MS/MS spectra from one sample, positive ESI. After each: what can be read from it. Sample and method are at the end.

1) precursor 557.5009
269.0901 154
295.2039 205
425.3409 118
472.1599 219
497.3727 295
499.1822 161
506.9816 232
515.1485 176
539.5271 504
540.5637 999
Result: Ion formula C34H66N2NaO2+; adduct and structure open. This ion alone may not settle the call. Much of the strong signal is not assigned to this ion. Observed at 22.3 min.

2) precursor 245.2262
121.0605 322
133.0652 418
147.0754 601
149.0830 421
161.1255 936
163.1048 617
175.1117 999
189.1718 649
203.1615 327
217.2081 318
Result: Best ion formula, uncertain: C18H29+. This ion alone may not settle the call. Much of the strong signal is not assigned to this ion. Observed at 22.4 min.

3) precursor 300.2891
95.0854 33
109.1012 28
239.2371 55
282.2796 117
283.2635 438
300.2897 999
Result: Likely Palmitoylethanolamide, CCCCCCCCCCCCCCCC(=O)NCCO or a close isomer (C18H37NO2, [M+H]+). Likely class: Organonitrogen compounds. Confidence 0.74. Observed at 22.5 min.
Peaks:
- 300.2897 C18H38NO2+ precursor
- 283.2635 C18H35O2+ (NH3 lost)
- 282.2796 C18H36NO+ (H2O lost)
- 239.2371 C16H31O+ (C2H7NO lost)
- 109.1012 C8H13+ (C10H25NO2 lost)
- 95.0854 C7H11+
Chance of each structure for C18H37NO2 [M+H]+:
- Palmitoylethanolamide, CCCCCCCCCCCCCCCC(=O)NCCO 0.74
- 2-aminoethyl hexadecanoate, CCCCCCCCCCCCCCCC(=O)OCCN 0.04
- none of these 0.22

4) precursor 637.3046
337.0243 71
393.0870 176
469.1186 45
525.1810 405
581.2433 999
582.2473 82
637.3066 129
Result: Best ion formula, uncertain: C33H51O8P2+. Confidence 0.58. Observed at 22.6 min.
Peaks:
- 637.3066 C33H51O8P2+ precursor
- 581.2433 C29H43O8P2+ (C4H8 lost)
- 525.1810 C25H35O8P2+ (C8H16 lost)
- 469.1186 C21H27O8P2+ (C12H24 lost)
- 393.0870 C15H23O8P2+
- 337.0243 C11H15O8P2+
Chance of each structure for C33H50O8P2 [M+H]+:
- CC(C)(C)c1ccc(OP2(=O)OCC3(CO2)COP(=O)(Oc2ccc(C(C)(C)C)cc2C(C)(C)C)OC3)c(C(C)(C)C)c1 0.29
- none of these 0.71

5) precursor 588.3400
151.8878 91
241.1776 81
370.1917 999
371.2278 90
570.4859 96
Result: Likely CC(C)(C)c1cc(Cn2c(=O)[nH]c(=O)n(Cc3cc(C(C)(C)C)c(O)c(C(C)(C)C)c3)c2=O)cc(C(C)(C)C)c1O (C33H47N3O5, [M+Na]+). Likely class: Benzene and substituted derivatives. A better scan would help confirm this. Confidence 0.71. Observed at 22.7 min.
Peaks:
- 370.1917 C24H27NaO2+•
- 241.1776 C12H26NaO3+
Chance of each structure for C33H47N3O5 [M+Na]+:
- CC(C)(C)c1cc(Cn2c(=O)[nH]c(=O)n(Cc3cc(C(C)(C)C)c(O)c(C(C)(C)C)c3)c2=O)cc(C(C)(C)C)c1O 0.71
- none of these 0.29

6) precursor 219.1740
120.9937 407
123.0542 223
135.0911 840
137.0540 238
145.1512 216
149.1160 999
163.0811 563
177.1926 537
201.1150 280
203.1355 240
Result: Best ion formula, uncertain: C15H23O+. A better scan would help confirm this. Much of the strong signal is not assigned to this ion. Observed at 22.7 min.

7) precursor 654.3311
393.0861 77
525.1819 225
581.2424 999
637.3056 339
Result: Best ion formula, uncertain: C33H54NO8P2+. Confidence 0.58. Observed at 22.7 min.
Peaks:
- 637.3056 C33H51O8P2+ (NH3 lost)
- 581.2424 C29H43O8P2+ (C4H11N lost)
- 525.1819 C25H35O8P2+ (C8H19N lost)
- 393.0861 C15H23O8P2+
Chance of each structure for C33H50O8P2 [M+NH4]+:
- CC(C)(C)c1ccc(OP2(=O)OCC3(CO2)COP(=O)(Oc2ccc(C(C)(C)C)cc2C(C)(C)C)OC3)c(C(C)(C)C)c1 0.33
- none of these 0.67

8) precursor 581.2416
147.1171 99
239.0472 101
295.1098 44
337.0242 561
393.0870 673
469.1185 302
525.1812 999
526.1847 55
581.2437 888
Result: Losses from the precursor: C4H8 to 525.1812. Small ions: 147.1171 C11H15+. No formula scored well. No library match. Observed at 22.8 min.

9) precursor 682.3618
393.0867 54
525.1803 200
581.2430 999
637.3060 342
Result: Losses from the precursor: C2H7N to 637.3060. Candidate ion formulas, none certain: C35H56NO10S+, score 0.34; C31H56NO15+, score 0.28. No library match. Observed at 22.8 min.

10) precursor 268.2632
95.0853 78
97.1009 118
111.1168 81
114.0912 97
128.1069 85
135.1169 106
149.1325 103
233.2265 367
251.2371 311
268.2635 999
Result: Tentatively the lipid FA 17:1 amide (C17H33NO, [M+H]+). Confidence 0.57. Observed at 22.9 min.
Peaks:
- 268.2635 C17H34NO+ precursor
- 251.2371 C17H31O+ (NH3 lost)
- 233.2265 C17H29+ (H2O + NH3 lost)
- 135.1169 C10H15+ (C7H19NO lost)
- 128.1069 C7H14NO+ (C10H20 lost)
- 114.0912 C6H12NO+ (C11H22 lost)
- 111.1168 C8H15+ (C9H19NO lost)
- 97.1009 C7H13+ (C10H21NO lost)
- 95.0853 C7H11+ (C10H23NO lost)

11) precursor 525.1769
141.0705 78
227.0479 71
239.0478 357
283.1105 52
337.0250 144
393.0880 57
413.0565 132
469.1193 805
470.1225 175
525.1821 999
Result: Best ion formula, uncertain: C29H25F4N2O3+. A better scan would help confirm this. Observed at 23.2 min.

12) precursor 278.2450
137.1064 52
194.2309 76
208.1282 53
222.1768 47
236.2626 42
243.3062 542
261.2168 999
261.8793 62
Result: Best ion formula, uncertain: C16H33NNaO+. This ion alone may not settle the call. Observed at 23.3 min.

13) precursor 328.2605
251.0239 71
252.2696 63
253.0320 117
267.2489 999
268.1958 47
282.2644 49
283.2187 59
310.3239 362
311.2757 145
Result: Ion formula C20H35NNaO+; adduct and structure open. This ion alone may not settle the call. Observed at 23.3 min.

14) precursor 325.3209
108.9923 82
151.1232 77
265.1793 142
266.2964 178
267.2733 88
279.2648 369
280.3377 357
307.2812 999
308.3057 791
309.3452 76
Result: Best ion formula, uncertain: C20H41N2O+. A better scan would help confirm this. Much of the strong signal is not assigned to this ion. Observed at 23.4 min.

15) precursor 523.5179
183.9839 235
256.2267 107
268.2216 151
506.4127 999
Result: Ion formula C33H67N2O2+; adduct and structure open. A better scan would help confirm this. Much of the strong signal is not assigned to this ion. Observed at 23.6 min.

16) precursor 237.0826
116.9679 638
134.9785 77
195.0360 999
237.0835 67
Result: Probably not a sample metabolite as such: calcium adduct ion, CaC8H21O3S+. Confidence 0.93. Observed at 23.6 min.

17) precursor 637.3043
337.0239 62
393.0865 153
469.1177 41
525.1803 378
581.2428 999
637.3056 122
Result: Losses from the precursor: C4H8 to 581.2428. Candidate ion formulas, none certain: C27H50NaO15+, score 0.40. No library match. Observed at 23.6 min.

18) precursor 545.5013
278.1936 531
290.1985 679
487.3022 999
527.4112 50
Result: Best ion formula, uncertain: C33H66N2NaO2+. This ion alone may not settle the call. Much of the strong signal is not assigned to this ion. Observed at 23.8 min.

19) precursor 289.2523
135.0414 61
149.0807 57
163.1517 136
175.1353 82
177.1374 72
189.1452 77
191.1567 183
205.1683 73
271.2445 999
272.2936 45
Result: Ion formula C20H33O+; adduct and structure open. A better scan would help confirm this. Observed at 24.0 min.

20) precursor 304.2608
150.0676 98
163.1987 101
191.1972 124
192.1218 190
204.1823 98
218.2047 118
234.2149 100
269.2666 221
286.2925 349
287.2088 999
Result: Best ion formula, uncertain: C18H35NNaO+. This ion alone may not settle the call. Observed at 24.1 min.

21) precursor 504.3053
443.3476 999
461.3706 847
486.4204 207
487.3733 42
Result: Ion formula C23H48NNaO7P+; adduct and structure open. A better scan would help confirm this. Much of the strong signal is not assigned to this ion. Observed at 24.2 min.

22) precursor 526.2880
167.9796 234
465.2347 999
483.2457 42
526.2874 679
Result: Candidate ion formulas, none certain: C27H41N3NaO6+, score 0.09. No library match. Observed at 24.2 min.

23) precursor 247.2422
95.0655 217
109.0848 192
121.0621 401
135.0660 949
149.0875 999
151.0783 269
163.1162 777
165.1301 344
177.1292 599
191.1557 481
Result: Ion formula C18H31+; adduct and structure open. A better scan would help confirm this. Much of the strong signal is not assigned to this ion. Observed at 24.3 min.

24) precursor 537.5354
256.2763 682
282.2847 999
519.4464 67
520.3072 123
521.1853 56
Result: Best ion formula, uncertain: C34H69N2O2+. A better scan would help confirm this. Much of the strong signal is not assigned to this ion. Observed at 24.4 min.

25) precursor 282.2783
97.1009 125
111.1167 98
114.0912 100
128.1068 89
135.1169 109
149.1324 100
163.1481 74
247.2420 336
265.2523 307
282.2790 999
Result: Tentatively the lipid FA 18:1 amide (C18H35NO, [M+H]+). Confidence 0.61. Observed at 24.6 min.
Peaks:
- 282.2790 C18H36NO+ precursor
- 265.2523 C18H33O+ (NH3 lost)
- 247.2420 C18H31+ (H2O + NH3 lost)
- 149.1324 C11H17+ (C7H19NO lost)
- 135.1169 C10H15+ (C8H21NO lost)
- 128.1068 C7H14NO+ (C11H22 lost)
- 114.0912 C6H12NO+ (C12H24 lost)
- 111.1167 C8H15+ (C10H21NO lost)
- 97.1009 C7H13+ (C11H23NO lost)

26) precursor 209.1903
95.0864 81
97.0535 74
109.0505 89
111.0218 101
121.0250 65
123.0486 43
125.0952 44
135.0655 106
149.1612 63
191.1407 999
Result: Best ion formula, uncertain: C14H25O+. A better scan would help confirm this. Much of the strong signal is not assigned to this ion. Observed at 24.8 min.

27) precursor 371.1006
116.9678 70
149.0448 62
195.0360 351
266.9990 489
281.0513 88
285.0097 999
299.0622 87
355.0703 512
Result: Reads as siloxane background ion. Confidence 0.95. Observed at 25.0 min.

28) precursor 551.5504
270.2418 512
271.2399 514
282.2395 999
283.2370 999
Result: Ion formula C35H71N2O2+; adduct and structure open. A better scan would help confirm this. Observed at 25.1 min.

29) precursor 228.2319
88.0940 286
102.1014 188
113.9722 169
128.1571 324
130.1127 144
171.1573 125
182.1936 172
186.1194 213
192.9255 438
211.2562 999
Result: Best ion formula, uncertain: C14H30NO+. A better scan would help confirm this. Observed at 25.1 min.

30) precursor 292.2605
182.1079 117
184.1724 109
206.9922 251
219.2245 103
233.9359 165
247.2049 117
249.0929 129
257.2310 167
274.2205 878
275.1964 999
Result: Best ion formula, uncertain: C17H35NNaO+. This ion alone may not settle the call. Observed at 25.2 min.

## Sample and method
Species: Homo sapiens
MS platform: LTQ Orbitrap Velos
This injection: time: 7 hours; treatment: MERS-CoV expressing RFP infection; material: Calu-3 2B4 cells; method: lipidomics, positive mode
Project: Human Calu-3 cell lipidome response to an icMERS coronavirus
